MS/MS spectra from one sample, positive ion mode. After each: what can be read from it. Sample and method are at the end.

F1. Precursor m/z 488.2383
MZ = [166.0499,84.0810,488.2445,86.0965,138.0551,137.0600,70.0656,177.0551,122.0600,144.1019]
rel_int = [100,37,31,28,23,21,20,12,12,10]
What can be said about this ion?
Ranked ion formulas (unconfirmed): C25H34N3O7+ (score 0.28, explains 89%). Small ions: 144.1019 C7H14NO2+, 138.0551 C7H8NO2+, 122.0600 C7H8NO+, 86.0965 C5H12N+, 84.0810 C5H10N+, 70.0656 C4H8N+. Often a marker: 86.0965 (leucine or isoleucine immonium), 84.0810 (lysine or pipecolate immonium), 70.0656 (proline immonium); isomers are possible. Observed at 192 s.

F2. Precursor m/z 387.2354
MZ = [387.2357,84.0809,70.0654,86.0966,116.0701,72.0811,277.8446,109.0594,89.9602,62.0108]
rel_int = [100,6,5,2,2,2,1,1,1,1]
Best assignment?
Small ions: 116.0701 C5H10NO2+, 86.0966 C5H12N+, 84.0809 C5H10N+, 72.0811 C4H10N+, 70.0654 C4H8N+. Often a marker: 86.0966 (leucine or isoleucine immonium), 84.0809 (lysine or pipecolate immonium), 70.0654 (proline immonium); isomers are possible. Observed at 194 s.

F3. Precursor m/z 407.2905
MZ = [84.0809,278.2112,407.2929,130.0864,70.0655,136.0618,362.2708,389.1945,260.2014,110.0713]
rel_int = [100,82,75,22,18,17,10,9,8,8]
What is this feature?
Ranked ion formulas (unconfirmed): C23H39N2O4+ (score 0.81, explains 71%). Top candidate: [M+H]+ of C23H38N2O4. Under C23H39N2O4+: fragment formulas: 278.2112 C17H28NO2+, 260.2014 C17H26NO+, 130.0864 C6H12NO2+, 84.0809 C5H10N+, 70.0655 C4H8N+. Observed at 195 s.

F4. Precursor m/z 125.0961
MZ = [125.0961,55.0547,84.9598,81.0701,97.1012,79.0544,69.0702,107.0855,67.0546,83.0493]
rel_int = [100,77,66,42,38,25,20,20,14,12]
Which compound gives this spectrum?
Ion C8H13O+, likely [M+H]+ of C8H12O; structure open. Observed at 195 s.
Fragment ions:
- 125.0961: precursor
- 107.0855: C8H11+ loss of H2O
- 97.1012: C7H13+ loss of CO
- 83.0493: C5H7O+ loss of C3H6
- 81.0701: C6H9+ loss of C2H4O
- 79.0544: C6H7+ loss of C2H6O
- 69.0702: C5H9+ loss of C3H4O
- 67.0546: C5H7+ loss of C3H6O
- 55.0547: C4H7+ loss of C4H6O

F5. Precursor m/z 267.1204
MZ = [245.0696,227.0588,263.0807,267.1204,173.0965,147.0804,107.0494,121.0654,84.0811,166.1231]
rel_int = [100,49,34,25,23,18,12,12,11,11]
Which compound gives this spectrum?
Small ions: 84.0811 C5H10N+. Observed at 194 s.

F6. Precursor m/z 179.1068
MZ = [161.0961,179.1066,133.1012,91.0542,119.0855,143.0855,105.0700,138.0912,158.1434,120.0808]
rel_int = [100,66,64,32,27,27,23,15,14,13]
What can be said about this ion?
Ranked ion formulas (unconfirmed): C11H15O2+ (score 0.94, explains 70%). Top candidate: [M+H]+ of C11H14O2. Under C11H15O2+: assigned ions: 161.0961 C11H13O+, 143.0855 C11H11+, 133.1012 C10H13+, 119.0855 C9H11+, 105.0700 C8H9+, 91.0542 C7H7+. Mass differences fit H2O to 161.0961, 2 H2O to 143.0855, CH2O2 to 133.1012, C2H4O2 to 119.0855. Observed at 193 s.

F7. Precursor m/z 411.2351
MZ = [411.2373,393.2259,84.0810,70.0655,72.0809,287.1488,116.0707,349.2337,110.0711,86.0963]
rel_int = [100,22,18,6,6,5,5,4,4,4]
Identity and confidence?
Ranked ion formulas (unconfirmed): C18H31N6O5+ (score 0.49, explains 84%). Mass differences fit H2O to 393.2259. Small ions: 116.0707 C5H10NO2+, 110.0711 C5H8N3+, 86.0963 C5H12N+, 84.0810 C5H10N+, 72.0809 C4H10N+, 70.0655 C4H8N+. Often a marker: 110.0711 (histidine immonium), 86.0963 (leucine or isoleucine immonium), 84.0810 (lysine or pipecolate immonium); isomers are possible. Observed at 193 s.

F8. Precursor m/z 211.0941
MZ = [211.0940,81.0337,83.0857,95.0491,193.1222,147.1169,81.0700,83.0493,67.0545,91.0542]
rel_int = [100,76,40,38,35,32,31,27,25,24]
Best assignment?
Small ions: 83.0857 C6H11+, 83.0493 C5H7O+, 81.0700 C6H9+, 67.0545 C5H7+. Observed at 195 s.

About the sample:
Organism: Mus musculus
Mass spectrometer: Q Exactive
Treatment: BBS (control)
Latitude and longitude as deposited: 42.06 N, 87.67 W
Time: pre sleep deprivation
Strain: C57BL/6N
Method: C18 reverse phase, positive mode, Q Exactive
Extract: methanol-water (1:1)
Material: stool
Sleep: ad libitum
Data set: ONR Primary - Stool
